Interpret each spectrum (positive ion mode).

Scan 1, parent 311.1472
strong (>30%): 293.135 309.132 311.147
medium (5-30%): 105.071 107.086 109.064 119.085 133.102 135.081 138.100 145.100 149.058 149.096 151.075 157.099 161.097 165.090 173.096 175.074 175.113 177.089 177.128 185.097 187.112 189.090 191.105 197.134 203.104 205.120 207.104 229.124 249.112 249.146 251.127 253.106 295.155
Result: Tentative composition C16H23O6+. This scan alone may not settle the call. Retention time: 2.9 min.

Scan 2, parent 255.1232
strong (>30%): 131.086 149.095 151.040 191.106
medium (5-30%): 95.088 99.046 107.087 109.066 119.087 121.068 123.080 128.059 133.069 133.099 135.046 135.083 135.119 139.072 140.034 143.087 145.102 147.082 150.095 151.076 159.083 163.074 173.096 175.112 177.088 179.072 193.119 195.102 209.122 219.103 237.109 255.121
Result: Tentative composition C13H19O5+. Retention time: 2.9 min.

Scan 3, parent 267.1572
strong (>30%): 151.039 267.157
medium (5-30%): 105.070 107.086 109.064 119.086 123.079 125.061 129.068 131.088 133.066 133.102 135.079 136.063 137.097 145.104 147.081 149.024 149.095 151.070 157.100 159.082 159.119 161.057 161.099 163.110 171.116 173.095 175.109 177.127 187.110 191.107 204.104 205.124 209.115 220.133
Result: No confident formula. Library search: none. Retention time: 2.9 min.

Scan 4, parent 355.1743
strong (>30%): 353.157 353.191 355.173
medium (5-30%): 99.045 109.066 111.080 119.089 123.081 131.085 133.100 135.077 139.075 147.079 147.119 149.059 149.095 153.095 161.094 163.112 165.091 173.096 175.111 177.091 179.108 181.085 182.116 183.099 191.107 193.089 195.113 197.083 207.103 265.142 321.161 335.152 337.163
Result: Tentative composition C18H27O7+. Retention time: 2.9 min.

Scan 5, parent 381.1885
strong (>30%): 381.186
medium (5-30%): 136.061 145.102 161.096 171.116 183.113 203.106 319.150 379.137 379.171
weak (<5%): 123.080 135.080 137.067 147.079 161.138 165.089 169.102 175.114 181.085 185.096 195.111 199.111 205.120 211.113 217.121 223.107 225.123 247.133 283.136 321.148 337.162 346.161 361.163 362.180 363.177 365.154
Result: Low-mass fragments fit 171.116 C13H15+, 123.080 C8H11O+. No confident formula. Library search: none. Retention time: 2.9 min.

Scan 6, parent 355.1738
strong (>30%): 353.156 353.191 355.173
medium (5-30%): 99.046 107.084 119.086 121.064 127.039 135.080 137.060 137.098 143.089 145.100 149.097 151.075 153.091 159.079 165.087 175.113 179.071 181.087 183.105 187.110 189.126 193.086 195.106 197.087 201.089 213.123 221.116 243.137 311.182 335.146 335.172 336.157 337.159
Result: Tentative composition C16H28NaO7+. This scan alone may not settle the call. Retention time: 3.0 min.

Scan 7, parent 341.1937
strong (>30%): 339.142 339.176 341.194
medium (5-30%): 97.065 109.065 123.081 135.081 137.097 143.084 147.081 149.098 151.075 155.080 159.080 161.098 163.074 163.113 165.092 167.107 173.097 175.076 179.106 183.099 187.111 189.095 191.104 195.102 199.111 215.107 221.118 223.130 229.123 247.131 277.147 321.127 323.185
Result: Low-mass fragments fit 135.081 C9H11O+, 109.065 C7H9O+, 97.065 C6H9O+. No confident formula. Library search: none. Retention time: 3.0 min.

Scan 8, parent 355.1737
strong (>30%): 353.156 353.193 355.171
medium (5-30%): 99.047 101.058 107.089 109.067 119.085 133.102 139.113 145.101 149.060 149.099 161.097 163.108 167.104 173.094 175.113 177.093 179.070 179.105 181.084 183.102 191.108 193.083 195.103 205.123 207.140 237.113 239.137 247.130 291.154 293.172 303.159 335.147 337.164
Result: Tentative composition C16H28NaO7+. This scan alone may not settle the call. Retention time: 3.0 min.

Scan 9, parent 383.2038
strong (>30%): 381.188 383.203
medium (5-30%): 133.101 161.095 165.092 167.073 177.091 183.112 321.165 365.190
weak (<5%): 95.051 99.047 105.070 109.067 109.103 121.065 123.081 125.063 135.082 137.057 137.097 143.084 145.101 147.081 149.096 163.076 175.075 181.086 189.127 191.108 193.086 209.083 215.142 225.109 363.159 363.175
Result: Low-mass fragments fit 165.092 C10H13O2+, 123.081 C8H11O+, 121.065 C8H9O+, 105.070 C8H9+. No confident formula. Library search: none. Retention time: 3.0 min.

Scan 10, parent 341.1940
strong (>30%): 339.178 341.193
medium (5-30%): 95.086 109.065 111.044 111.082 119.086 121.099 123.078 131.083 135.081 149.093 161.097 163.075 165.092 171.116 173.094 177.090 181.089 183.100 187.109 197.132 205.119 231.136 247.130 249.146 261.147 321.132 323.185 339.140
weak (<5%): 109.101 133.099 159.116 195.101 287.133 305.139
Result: Losses from the precursor: H2O to 323.185. Low-mass fragments fit 171.116 C13H15+, 159.116 C12H15+, 135.081 C9H11O+, 109.101 C8H13+, 109.065 C7H9O+, 95.086 C7H11+. No confident formula. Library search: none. Retention time: 3.0 min.

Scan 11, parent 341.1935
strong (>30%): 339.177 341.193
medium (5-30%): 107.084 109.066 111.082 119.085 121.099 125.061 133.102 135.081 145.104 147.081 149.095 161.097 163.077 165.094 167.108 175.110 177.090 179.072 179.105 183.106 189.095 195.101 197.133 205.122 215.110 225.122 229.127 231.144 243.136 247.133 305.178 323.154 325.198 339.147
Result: Low-mass fragments fit 135.081 C9H11O+, 119.085 C9H11+. No confident formula. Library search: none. Retention time: 3.0 min.

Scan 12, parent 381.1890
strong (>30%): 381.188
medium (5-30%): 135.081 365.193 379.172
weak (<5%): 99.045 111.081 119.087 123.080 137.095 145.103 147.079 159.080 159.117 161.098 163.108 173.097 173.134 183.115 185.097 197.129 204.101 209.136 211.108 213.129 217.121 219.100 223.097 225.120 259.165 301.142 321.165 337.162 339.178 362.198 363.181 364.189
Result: Tentative composition C18H30NaO7+. This ion alone may not settle the call. Retention time: 3.0 min.

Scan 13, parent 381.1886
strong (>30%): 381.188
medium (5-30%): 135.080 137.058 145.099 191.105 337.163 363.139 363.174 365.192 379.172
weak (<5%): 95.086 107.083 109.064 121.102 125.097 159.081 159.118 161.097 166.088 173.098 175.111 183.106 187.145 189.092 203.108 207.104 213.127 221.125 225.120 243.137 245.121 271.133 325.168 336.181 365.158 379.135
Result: Tentative composition C18H30NaO7+. This ion alone may not settle the call. Retention time: 3.1 min.

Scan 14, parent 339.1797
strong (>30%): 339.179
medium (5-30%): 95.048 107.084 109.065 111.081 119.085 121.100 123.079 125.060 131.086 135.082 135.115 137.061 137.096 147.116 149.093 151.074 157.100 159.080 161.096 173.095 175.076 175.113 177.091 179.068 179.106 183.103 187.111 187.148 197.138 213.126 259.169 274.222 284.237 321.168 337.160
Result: Tentative composition C18H27O6+. Retention time: 3.1 min.

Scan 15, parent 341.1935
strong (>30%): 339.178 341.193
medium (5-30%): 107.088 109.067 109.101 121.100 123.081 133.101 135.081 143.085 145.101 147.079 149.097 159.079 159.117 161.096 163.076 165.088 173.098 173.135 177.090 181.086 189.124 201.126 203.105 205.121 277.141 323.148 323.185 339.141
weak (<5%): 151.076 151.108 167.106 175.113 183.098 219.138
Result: Low-mass fragments fit 159.117 C12H15+, 149.097 C10H13O+, 143.085 C11H11+, 135.081 C9H11O+, 123.081 C8H11O+, 109.101 C8H13+. Candidate ion formulas, none certain: C16H30NaO6+ 0.12. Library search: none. Retention time: 3.1 min.

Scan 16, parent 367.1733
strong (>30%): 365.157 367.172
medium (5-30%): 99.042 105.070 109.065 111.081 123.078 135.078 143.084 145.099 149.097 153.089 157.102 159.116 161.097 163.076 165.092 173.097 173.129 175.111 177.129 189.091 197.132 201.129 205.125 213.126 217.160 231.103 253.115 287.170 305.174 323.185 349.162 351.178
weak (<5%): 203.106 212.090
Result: Losses from the precursor: H2O to 349.162, CO2 to 323.185. Low-mass fragments fit 159.116 C12H15+, 111.081 C7H11O+, 109.065 C7H9O+, 105.070 C8H9+. No confident formula. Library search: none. Retention time: 3.1 min.

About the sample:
Sample origin: Atta texana
MS platform: maXis
Sample: method: C18 reversed phase LC, maXis Q-TOF, ESI positive; material: fungus garden; extract: dichloromethane-methanol (2:1); setting: fungus garden layer D
Title: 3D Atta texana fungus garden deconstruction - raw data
